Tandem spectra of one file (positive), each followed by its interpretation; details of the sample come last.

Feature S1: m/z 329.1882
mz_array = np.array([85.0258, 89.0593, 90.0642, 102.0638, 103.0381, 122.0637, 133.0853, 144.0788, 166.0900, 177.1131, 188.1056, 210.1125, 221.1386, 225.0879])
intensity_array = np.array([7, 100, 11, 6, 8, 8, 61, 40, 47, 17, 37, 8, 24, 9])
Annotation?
Low-mass fragments fit 133.0853 C6H13O3+, 89.0593 C4H9O2+. Commonly read as 133.0853 (polyethylene glycol unit), 89.0593 (polyethylene glycol unit), though other structures fit. tR 3.0 min.

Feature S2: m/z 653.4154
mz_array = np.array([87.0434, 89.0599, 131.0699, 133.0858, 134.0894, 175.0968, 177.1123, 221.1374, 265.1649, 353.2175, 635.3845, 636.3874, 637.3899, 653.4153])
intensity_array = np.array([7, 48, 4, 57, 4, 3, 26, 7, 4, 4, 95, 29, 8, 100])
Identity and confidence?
Low-mass fragments fit 133.0858 C6H13O3+, 89.0599 C4H9O2+. Commonly read as 133.0858 (polyethylene glycol unit), 89.0599 (polyethylene glycol unit), though other structures fit. tR 3.0 min.

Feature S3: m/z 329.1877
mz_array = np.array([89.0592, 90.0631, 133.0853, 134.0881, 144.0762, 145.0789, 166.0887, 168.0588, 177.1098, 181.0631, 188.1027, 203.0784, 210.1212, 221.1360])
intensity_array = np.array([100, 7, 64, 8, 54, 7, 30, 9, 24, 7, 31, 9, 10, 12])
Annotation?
Low-mass fragments fit 133.0853 C6H13O3+, 89.0592 C4H9O2+. Commonly read as 133.0853 (polyethylene glycol unit), 89.0592 (polyethylene glycol unit), though other structures fit. tR 3.0 min.

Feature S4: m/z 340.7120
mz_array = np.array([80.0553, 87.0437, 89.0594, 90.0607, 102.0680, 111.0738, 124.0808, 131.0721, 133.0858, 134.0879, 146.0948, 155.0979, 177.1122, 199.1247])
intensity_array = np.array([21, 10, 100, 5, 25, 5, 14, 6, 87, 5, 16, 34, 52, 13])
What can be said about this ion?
Low-mass fragments fit 133.0858 C6H13O3+, 89.0594 C4H9O2+, 87.0437 C4H7O2+. Commonly read as 133.0858 (polyethylene glycol unit), 89.0594 (polyethylene glycol unit), though other structures fit. tR 3.1 min.

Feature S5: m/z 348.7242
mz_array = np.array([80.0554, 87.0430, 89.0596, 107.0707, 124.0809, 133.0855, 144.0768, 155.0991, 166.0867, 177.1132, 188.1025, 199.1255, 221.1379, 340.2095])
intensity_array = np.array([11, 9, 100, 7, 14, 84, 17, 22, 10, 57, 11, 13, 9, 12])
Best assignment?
Low-mass fragments fit 144.0768 C5H10N3O2+, 133.0855 C6H13O3+, 89.0596 C4H9O2+. Commonly read as 133.0855 (polyethylene glycol unit), 89.0596 (polyethylene glycol unit), though other structures fit. tR 3.1 min.

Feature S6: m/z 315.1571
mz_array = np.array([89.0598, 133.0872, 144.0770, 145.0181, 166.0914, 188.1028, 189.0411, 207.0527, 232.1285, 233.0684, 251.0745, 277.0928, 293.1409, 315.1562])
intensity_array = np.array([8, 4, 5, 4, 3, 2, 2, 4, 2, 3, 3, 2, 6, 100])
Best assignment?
Low-mass fragments fit 89.0598 C4H9O2+. Commonly read as 89.0598 (polyethylene glycol unit), though other structures fit. tR 3.0 min.

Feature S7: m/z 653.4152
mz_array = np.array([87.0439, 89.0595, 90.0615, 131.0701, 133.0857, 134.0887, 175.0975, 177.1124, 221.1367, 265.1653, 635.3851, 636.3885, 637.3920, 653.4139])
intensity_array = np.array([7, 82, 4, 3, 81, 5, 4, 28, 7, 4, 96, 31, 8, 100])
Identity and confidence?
Low-mass fragments fit 133.0857 C6H13O3+, 89.0595 C4H9O2+, 87.0439 C4H7O2+. Commonly read as 133.0857 (polyethylene glycol unit), 89.0595 (polyethylene glycol unit), though other structures fit. tR 3.0 min.

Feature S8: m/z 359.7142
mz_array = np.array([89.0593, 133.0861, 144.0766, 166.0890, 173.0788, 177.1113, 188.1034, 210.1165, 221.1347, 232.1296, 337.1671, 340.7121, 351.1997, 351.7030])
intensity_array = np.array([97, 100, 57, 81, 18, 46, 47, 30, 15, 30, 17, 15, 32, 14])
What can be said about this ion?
Low-mass fragments fit 144.0766 C5H10N3O2+, 133.0861 C6H13O3+, 89.0593 C4H9O2+. Commonly read as 133.0861 (polyethylene glycol unit), 89.0593 (polyethylene glycol unit), though other structures fit. tR 3.1 min.

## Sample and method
Organism: Homo sapiens
Mass spectrometer: maXis
Study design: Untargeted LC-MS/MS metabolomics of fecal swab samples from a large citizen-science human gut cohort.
Clinical group: healthy
Extract: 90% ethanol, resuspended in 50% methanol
Material: feces
Title: AmericanGut3K dataset
Tags: Fecal
